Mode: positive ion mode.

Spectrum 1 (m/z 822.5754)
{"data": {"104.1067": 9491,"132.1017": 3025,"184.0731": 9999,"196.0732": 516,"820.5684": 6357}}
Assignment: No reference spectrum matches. No formula scored well. Low-mass fragments fit 132.1017 C6H14NO2+, 104.1067 C5H14NO+. Possible markers: 104.1067 (choline). tR 20.1 min.

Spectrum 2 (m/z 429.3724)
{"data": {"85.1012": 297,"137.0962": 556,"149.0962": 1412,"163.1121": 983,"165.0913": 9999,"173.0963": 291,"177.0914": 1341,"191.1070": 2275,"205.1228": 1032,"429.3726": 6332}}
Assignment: C29H49O2+; most likely C29H48O2 as [M+H]+. No structure assigned. Class: Prenol lipids. A better scan would help confirm this. (p = 0.78). tR 20.3 min.
Ranked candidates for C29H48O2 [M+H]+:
Cc1c(C)c2c(c(C)c1O)CCC(C)(C=CCC(C)CCCC(C)CCCC(C)C)O2 0.17
Cc1c(C)c2c(c(C)c1O)CCC(C)(CCCC(C)CCCC(C)CCC1CC1C)O2 0.05
C=C(C)C(CCC(C)CCCC(C)C)CCC1(C)CCc2c(C)c(O)c(C)c(C)c2O1 0.04
CCCCCCCCCCCCCC=CCC1(C)CCc2c(C)c(O)c(C)c(C)c2O1 0.03
not listed 0.71
Peak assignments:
429.3726: C29H49O2+ precursor
165.0913: C10H13O2+
163.1121: C11H15O+
149.0962: C10H13O+
137.0962: C9H13O+

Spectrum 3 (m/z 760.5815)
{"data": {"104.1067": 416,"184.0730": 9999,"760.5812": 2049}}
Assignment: Best ion formula, uncertain: C42H83NO8P+. This ion alone may not settle the call. (p = 0.58). tR 21.2 min.
Peak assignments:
760.5812: C42H83NO8P+ precursor
104.1067: C5H14NO+

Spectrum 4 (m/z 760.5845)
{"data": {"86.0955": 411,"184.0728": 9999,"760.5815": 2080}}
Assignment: C42H83NO8P+; most likely C42H82NO8P as [M+H]+. No structure assigned. A better scan would help confirm this. (p = 0.71). tR 21.2 min.
Peak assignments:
760.5815: C42H83NO8P+ precursor
86.0955: C5H12N+

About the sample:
Species: Orbicella faveolata
MS platform: impact II
Preparation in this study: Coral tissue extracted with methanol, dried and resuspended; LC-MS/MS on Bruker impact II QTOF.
Time: Fall
Material: coral tissue extract
Setting: ECA
Health: healthy (SCTLD absent)
Dataset: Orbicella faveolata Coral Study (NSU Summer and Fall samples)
